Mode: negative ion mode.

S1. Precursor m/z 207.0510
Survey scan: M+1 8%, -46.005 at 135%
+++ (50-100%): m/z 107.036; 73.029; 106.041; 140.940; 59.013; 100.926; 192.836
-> Ion formula C7H11O7-; adduct and structure open. Eluted at 14.3 min. Energy setting: 40.

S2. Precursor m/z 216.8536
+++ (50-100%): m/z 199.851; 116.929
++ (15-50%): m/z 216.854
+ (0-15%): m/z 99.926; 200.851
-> Reads as inorganic or metal-containing ion. (p = 0.80). Eluted at 14.3 min. Energy setting: 40.

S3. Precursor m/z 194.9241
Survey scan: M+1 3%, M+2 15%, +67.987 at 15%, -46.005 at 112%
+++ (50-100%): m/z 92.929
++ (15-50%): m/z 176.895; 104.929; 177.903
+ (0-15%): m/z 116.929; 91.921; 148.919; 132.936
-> Reads as inorganic or metal-containing ion. (p = 0.80). Eluted at 14.3 min. Energy setting: 40.

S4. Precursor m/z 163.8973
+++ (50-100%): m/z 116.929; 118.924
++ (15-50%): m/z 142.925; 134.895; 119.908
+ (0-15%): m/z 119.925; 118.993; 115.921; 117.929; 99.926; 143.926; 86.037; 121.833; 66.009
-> Reads as inorganic or metal-containing ion. (p = 0.80). Eluted at 14.3 min. Energy setting: 40.

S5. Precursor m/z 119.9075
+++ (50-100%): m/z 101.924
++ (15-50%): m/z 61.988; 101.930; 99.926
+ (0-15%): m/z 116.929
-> Reads as inorganic or metal-containing ion. (p = 0.80). Eluted at 14.3 min. Energy setting: 40.

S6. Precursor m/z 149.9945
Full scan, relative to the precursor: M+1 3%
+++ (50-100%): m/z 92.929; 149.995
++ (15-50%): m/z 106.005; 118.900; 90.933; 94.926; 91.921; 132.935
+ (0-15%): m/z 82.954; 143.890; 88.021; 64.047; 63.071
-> Reads as inorganic or metal-containing ion. (p = 0.80). Eluted at 14.3 min. Energy setting: 40.

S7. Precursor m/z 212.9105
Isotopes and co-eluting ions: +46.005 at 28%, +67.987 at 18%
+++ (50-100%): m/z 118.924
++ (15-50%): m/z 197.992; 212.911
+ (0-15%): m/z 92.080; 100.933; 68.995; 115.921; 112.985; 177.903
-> Reads as inorganic or metal-containing ion. (p = 0.80). Eluted at 14.4 min. Energy setting: 40.

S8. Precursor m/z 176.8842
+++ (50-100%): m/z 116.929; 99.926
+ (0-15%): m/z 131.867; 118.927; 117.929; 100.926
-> Reads as inorganic or metal-containing ion. (p = 0.80) The spectrum may be mixed. Eluted at 14.4 min. Energy setting: 40.

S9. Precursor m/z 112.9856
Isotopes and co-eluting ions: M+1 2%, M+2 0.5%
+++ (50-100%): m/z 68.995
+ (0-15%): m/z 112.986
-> [M-H]- of C2HF3O2, probably Trifluoroacetic acid, O=C(O)C(F)(F)F. Class: Carboxylic acids and derivatives. (p = 0.81). Eluted at 14.4 min. Energy setting: 40.
Peak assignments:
- 68.995 CF3-
- 112.986 C2F3O2- (precursor)
Ranked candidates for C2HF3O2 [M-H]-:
- Trifluoroacetic acid, O=C(O)C(F)(F)F: 81%
- not listed: 19%

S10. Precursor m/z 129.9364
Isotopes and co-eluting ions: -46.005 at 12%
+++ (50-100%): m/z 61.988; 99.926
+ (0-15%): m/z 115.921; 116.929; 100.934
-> Reads as inorganic or metal-containing ion. (p = 0.80). Eluted at 14.4 min. Energy setting: 40.

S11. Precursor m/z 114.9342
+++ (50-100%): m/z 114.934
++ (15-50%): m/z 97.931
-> Reads as inorganic or metal-containing ion. (p = 0.80). Eluted at 14.4 min. Energy setting: 40.

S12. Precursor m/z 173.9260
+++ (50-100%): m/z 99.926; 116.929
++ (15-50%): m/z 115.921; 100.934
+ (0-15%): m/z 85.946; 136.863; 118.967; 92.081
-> Reads as inorganic or metal-containing ion. (p = 0.80). Eluted at 14.4 min. Energy setting: 40.

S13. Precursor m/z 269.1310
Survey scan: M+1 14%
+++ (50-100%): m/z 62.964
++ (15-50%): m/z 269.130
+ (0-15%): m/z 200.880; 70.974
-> C14H22O3P-; most likely C14H23O3P as [M-H]-. No structure assigned. (p = 0.73). Eluted at 14.4 min. Energy setting: 40.

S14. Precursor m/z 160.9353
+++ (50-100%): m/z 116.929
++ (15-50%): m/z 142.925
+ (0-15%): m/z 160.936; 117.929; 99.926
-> Reads as inorganic or metal-containing ion. (p = 0.80). Eluted at 14.4 min. Energy setting: 40.

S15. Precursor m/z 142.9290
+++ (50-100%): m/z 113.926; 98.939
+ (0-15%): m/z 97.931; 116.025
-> Reads as inorganic or metal-containing ion. (p = 0.80). Eluted at 14.5 min. Energy setting: 40.

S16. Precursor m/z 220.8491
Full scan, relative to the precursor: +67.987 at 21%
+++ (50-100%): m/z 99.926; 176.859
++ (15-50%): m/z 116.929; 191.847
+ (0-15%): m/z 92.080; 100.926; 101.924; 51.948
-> Reads as inorganic or metal-containing ion. (p = 0.80). Eluted at 14.5 min. Energy setting: 40.

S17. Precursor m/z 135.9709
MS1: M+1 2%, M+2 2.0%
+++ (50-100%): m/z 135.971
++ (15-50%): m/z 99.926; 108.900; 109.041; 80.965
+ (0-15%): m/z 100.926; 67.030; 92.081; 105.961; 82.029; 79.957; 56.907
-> C2H2NO4S-; most likely C2H3NO4S as [M-H]-. No structure assigned. Eluted at 14.5 min. Energy setting: 40.

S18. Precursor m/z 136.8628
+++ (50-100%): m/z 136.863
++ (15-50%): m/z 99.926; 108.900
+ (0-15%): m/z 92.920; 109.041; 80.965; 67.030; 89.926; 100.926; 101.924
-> Reads as inorganic or metal-containing ion. (p = 0.80) The spectrum may be mixed. Eluted at 14.5 min. Energy setting: 40.

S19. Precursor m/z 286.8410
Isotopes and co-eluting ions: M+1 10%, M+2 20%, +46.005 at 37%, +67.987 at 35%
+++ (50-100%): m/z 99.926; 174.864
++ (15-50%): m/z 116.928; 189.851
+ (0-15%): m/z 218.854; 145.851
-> Reads as inorganic or metal-containing ion. (p = 0.80). Eluted at 14.5 min. Energy setting: 40.

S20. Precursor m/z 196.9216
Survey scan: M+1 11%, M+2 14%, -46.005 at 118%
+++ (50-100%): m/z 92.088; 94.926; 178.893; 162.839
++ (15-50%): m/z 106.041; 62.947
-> Reads as inorganic or metal-containing ion. (p = 0.65). Eluted at 14.6 min. Energy setting: 40.

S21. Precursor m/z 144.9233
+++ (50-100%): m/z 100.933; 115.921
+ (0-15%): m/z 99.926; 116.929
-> Reads as inorganic or metal-containing ion. (p = 0.80). Eluted at 14.6 min. Energy setting: 40.

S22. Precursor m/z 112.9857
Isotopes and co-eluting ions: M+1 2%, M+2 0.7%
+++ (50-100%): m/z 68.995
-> C2F3O2-; most likely C2HF3O2 as [M-H]-. No structure assigned. (p = 0.89). Eluted at 14.6 min. Energy setting: 40.
Peak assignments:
- 68.995 CF3-
Ranked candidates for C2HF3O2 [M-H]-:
- Trifluoroacetic acid, O=C(O)C(F)(F)F: 15%
- 2,2-difluoro-2-hydroxyacetyl fluoride, O=C(F)C(O)(F)F: 6%
- not listed: 79%

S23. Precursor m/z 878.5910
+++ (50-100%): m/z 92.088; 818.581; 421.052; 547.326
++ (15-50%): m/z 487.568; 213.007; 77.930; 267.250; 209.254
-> Tentative composition C49H85NO10P-. Eluted at 14.6 min. Energy setting: 40.

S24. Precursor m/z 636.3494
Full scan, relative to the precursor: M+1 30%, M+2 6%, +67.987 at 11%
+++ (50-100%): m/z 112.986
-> Tentative composition C28H56NNaO11P-. Another ion of the same compound would help confirm this. (p = 0.58). Eluted at 14.6 min. Energy setting: 40.
Peak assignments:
- 112.986 C2H2NaO4-

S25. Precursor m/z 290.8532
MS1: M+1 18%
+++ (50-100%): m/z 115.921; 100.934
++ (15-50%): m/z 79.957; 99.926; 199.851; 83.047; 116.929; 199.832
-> Reads as inorganic or metal-containing ion. (p = 0.80). Eluted at 14.7 min. Energy setting: 40.

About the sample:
Species: Canis lupus familiaris
Acquired on: Thermo Q Exactive Orbitrap
Material: serum
Sample: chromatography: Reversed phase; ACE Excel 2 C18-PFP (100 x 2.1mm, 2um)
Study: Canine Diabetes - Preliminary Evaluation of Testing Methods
